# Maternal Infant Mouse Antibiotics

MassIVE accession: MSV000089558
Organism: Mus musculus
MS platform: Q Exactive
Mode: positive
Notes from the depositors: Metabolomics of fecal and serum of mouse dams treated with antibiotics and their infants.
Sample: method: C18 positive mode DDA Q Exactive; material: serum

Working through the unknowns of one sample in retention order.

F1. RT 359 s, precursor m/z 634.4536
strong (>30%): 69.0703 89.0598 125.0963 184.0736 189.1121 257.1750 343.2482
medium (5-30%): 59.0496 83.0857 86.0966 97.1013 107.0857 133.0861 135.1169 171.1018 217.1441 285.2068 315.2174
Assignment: Small ions: 171.1018 C9H15O3+, 135.1169 C10H15+, 133.0861 C6H13O3+, 125.0963 C8H13O+, 107.0857 C8H11+, 97.1013 C7H13+, 89.0598 C4H9O2+, 86.0966 C5H12N+, 83.0857 C6H11+, 69.0703 C5H9+, 59.0496 C3H7O+.

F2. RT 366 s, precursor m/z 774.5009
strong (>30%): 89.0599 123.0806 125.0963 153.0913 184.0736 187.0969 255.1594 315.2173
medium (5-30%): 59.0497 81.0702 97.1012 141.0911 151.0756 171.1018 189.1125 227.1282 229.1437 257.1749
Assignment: Small ions: 171.1018 C9H15O3+, 153.0913 C9H13O2+, 151.0756 C9H11O2+, 141.0911 C8H13O2+, 125.0963 C8H13O+, 123.0806 C8H11O+, 97.1012 C7H13+, 89.0599 C4H9O2+, 81.0702 C6H9+.

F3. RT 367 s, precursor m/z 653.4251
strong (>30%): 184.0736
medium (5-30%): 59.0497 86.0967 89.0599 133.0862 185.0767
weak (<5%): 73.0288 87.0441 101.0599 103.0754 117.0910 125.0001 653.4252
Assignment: Small ions: 133.0862 C6H13O3+, 89.0599 C4H9O2+, 86.0967 C5H12N+.

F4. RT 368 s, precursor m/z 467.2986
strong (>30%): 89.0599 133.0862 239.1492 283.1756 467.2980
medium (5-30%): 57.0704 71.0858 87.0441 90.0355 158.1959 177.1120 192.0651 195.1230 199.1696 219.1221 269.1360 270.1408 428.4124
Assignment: Small ions: 133.0862 C6H13O3+, 89.0599 C4H9O2+, 87.0441 C4H7O2+, 71.0858 C5H11+, 57.0704 C4H9+. Formula candidates: C24H44NaO7+ 0.27.

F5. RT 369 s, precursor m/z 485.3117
strong (>30%): 69.0703 [C5H9+] 97.1013 [C7H13+] 107.0857 [C8H11+] 125.0963 [C8H13O+] 153.0913 [C9H13O2+] 171.1018 [C9H15O3+] 189.1123 [C9H17O4+] 229.1438 [C12H21O4+] 257.1750 [C14H25O4+]
medium (5-30%): 55.0548 [C4H7+] 67.0546 [C5H7+] 79.0545 [C6H7+] 81.0701 [C6H9+] 83.0858 [C6H11+] 133.1014 [C10H13+] 211.1332 [C12H19O3+] 239.1646 [C14H23O3+] 485.3118 [precursor]
Assignment: Ion formula probably C26H45O8+.

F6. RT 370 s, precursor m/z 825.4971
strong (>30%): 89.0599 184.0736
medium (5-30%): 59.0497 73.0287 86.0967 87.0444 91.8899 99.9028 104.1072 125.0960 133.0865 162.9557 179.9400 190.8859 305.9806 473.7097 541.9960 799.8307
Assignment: Small ions: 133.0865 C6H13O3+, 125.0960 C8H13O+, 104.1072 C5H14NO+, 89.0599 C4H9O2+, 87.0444 C4H7O2+, 86.0967 C5H12N+, 73.0287 C3H5O2+, 59.0497 C3H7O+.

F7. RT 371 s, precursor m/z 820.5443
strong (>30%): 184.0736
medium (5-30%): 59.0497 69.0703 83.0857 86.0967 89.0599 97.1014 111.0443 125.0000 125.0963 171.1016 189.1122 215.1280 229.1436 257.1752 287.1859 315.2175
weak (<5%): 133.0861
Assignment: Small ions: 171.1016 C9H15O3+, 125.0963 C8H13O+, 111.0443 C6H7O2+, 97.1014 C7H13+, 89.0599 C4H9O2+, 86.0967 C5H12N+, 83.0857 C6H11+, 69.0703 C5H9+.

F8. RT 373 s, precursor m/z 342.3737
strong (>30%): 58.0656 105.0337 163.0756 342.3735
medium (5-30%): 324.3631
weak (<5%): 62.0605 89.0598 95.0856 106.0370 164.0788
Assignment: C22H48NO+; most likely C22H48NO as [M]+. No structure assigned.

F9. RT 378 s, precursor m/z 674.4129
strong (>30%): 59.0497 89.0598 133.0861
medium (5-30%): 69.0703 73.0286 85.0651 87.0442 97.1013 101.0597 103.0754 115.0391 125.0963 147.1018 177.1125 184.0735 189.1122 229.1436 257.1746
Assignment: Small ions: 147.1018 C7H15O3+, 133.0861 C6H13O3+, 125.0963 C8H13O+, 115.0391 C5H7O3+, 103.0754 C5H11O2+, 101.0597 C5H9O2+, 97.1013 C7H13+, 89.0598 C4H9O2+, 87.0442 C4H7O2+, 85.0651 C5H9O+, 73.0286 C3H5O2+, 69.0703 C5H9+, 59.0497 C3H7O+. Formula candidates: C34H60NO12+ 0.34.

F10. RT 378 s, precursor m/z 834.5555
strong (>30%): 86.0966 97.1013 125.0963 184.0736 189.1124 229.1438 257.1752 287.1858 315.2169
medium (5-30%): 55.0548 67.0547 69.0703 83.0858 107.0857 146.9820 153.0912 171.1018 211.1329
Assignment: Small ions: 171.1018 C9H15O3+, 153.0912 C9H13O2+, 125.0963 C8H13O+, 107.0857 C8H11+, 97.1013 C7H13+, 86.0966 C5H12N+, 83.0858 C6H11+, 69.0703 C5H9+, 67.0547 C5H7+.

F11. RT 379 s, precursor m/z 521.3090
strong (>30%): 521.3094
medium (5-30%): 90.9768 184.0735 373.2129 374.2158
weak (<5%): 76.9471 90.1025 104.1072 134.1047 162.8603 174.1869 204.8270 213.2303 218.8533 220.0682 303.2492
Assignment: Small ions: 104.1072 C5H14NO+, 90.1025 C3H12N3+.

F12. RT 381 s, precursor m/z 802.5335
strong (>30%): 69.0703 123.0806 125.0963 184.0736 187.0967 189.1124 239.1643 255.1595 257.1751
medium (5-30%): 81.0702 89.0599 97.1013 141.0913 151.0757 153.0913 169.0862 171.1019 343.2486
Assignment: Small ions: 171.1019 C9H15O3+, 169.0862 C9H13O3+, 153.0913 C9H13O2+, 151.0757 C9H11O2+, 141.0913 C8H13O2+, 125.0963 C8H13O+, 123.0806 C8H11O+, 97.1013 C7H13+, 89.0599 C4H9O2+, 81.0702 C6H9+, 69.0703 C5H9+.

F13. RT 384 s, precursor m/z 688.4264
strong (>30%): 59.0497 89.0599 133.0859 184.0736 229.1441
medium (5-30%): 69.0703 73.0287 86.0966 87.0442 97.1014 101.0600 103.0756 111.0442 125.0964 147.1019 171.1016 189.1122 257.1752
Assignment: Small ions: 171.1016 C9H15O3+, 147.1019 C7H15O3+, 133.0859 C6H13O3+, 125.0964 C8H13O+, 111.0442 C6H7O2+, 103.0756 C5H11O2+, 101.0600 C5H9O2+, 97.1014 C7H13+, 89.0599 C4H9O2+, 87.0442 C4H7O2+, 86.0966 C5H12N+, 73.0287 C3H5O2+, 69.0703 C5H9+, 59.0497 C3H7O+.

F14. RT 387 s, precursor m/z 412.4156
strong (>30%): 58.0657 [C3H8N+] 412.4156 [precursor]
medium (5-30%): 90.9768 352.3941 [C24H50N+ loss of C2H4O2] 353.3970
weak (<5%): 55.0869 57.0705 [C4H9+] 65.9997 80.0913 131.9057 248.9605 258.9124 340.6588
Assignment: Ion formula probably C26H54NO2+.

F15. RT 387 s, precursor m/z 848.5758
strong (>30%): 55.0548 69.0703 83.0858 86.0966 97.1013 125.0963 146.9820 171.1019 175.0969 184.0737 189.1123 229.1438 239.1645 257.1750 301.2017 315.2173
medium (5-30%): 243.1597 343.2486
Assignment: Small ions: 171.1019 C9H15O3+, 125.0963 C8H13O+, 97.1013 C7H13+, 86.0966 C5H12N+, 83.0858 C6H11+, 69.0703 C5H9+.

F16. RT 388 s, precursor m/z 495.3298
strong (>30%): 89.0599 133.0862 283.1755 [C12H27O7+] 495.3300 [precursor]
medium (5-30%): 57.0705 [C4H9+] 71.0859 [C5H11+] 86.0966 104.1071 177.1123 184.0734 [C9H12O4+•] 199.1695 [C12H23O2+] 297.1679 [C14H26NaO5+] 298.1722 337.1995 [C17H30NaO5+]
weak (<5%): 52.9183 81.0701 [C6H9+] 203.1530 300.8876
Assignment: Ion formula probably C26H48NaO7+.

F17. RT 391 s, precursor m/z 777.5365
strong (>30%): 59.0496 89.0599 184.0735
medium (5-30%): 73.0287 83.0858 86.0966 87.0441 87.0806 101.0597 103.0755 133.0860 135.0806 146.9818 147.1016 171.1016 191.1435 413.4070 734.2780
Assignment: Small ions: 171.1016 C9H15O3+, 147.1016 C7H15O3+, 135.0806 C9H11O+, 133.0860 C6H13O3+, 103.0755 C5H11O2+, 101.0597 C5H9O2+, 89.0599 C4H9O2+, 87.0806 C5H11O+, 87.0441 C4H7O2+, 86.0966 C5H12N+, 83.0858 C6H11+, 73.0287 C3H5O2+, 59.0496 C3H7O+.

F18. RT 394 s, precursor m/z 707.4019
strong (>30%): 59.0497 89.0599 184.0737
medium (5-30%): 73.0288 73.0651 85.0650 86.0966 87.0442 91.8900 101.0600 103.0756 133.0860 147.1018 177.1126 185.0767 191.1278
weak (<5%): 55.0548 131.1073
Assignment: Small ions: 147.1018 C7H15O3+, 133.0860 C6H13O3+, 103.0756 C5H11O2+, 101.0600 C5H9O2+, 89.0599 C4H9O2+, 87.0442 C4H7O2+, 86.0966 C5H12N+, 85.0650 C5H9O+, 73.0651 C4H9O+, 73.0288 C3H5O2+, 59.0497 C3H7O+.

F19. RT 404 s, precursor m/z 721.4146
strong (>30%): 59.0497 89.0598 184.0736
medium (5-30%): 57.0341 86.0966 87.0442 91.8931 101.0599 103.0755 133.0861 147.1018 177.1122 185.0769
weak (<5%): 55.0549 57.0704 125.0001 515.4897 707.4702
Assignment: Small ions: 147.1018 C7H15O3+, 133.0861 C6H13O3+, 103.0755 C5H11O2+, 101.0599 C5H9O2+, 89.0598 C4H9O2+, 87.0442 C4H7O2+, 86.0966 C5H12N+.

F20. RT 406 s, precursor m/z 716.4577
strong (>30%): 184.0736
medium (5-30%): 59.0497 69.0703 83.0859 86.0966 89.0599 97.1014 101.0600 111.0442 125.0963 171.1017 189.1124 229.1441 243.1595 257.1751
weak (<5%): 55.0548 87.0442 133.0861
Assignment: Small ions: 171.1017 C9H15O3+, 125.0963 C8H13O+, 111.0442 C6H7O2+, 101.0600 C5H9O2+, 97.1014 C7H13+, 89.0599 C4H9O2+, 86.0966 C5H12N+, 83.0859 C6H11+, 69.0703 C5H9+, 59.0497 C3H7O+.

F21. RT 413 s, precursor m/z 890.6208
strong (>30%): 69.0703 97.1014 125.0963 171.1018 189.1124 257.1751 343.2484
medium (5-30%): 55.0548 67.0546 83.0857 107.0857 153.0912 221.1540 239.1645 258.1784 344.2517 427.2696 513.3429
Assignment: Small ions: 171.1018 C9H15O3+, 153.0912 C9H13O2+, 125.0963 C8H13O+, 107.0857 C8H11+, 97.1014 C7H13+, 83.0857 C6H11+, 69.0703 C5H9+, 67.0546 C5H7+.

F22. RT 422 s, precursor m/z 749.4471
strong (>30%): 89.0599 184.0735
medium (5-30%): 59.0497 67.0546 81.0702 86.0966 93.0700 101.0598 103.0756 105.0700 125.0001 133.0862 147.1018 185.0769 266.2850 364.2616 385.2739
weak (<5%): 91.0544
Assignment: Small ions: 147.1018 C7H15O3+, 133.0862 C6H13O3+, 105.0700 C8H9+, 103.0756 C5H11O2+, 101.0598 C5H9O2+, 93.0700 C7H9+, 89.0599 C4H9O2+, 86.0966 C5H12N+, 81.0702 C6H9+, 67.0546 C5H7+, 59.0497 C3H7O+.

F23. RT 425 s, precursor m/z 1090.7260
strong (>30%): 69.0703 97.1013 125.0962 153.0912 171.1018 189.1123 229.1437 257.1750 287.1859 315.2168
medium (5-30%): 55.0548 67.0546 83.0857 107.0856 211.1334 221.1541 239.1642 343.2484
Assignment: Small ions: 171.1018 C9H15O3+, 153.0912 C9H13O2+, 125.0962 C8H13O+, 107.0856 C8H11+, 97.1013 C7H13+, 83.0857 C6H11+, 69.0703 C5H9+, 67.0546 C5H7+, 55.0548 C4H7+.

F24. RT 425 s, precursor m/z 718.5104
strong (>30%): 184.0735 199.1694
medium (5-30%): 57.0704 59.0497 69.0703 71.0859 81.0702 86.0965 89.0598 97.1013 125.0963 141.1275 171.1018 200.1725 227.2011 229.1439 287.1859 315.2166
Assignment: Small ions: 171.1018 C9H15O3+, 141.1275 C9H17O+, 125.0963 C8H13O+, 97.1013 C7H13+, 89.0598 C4H9O2+, 86.0965 C5H12N+, 81.0702 C6H9+, 71.0859 C5H11+, 69.0703 C5H9+, 59.0497 C3H7O+, 57.0704 C4H9+.

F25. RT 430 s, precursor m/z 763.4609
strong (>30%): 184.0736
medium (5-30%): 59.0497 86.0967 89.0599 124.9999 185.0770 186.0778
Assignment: Small ions: 89.0599 C4H9O2+, 86.0967 C5H12N+, 59.0497 C3H7O+.
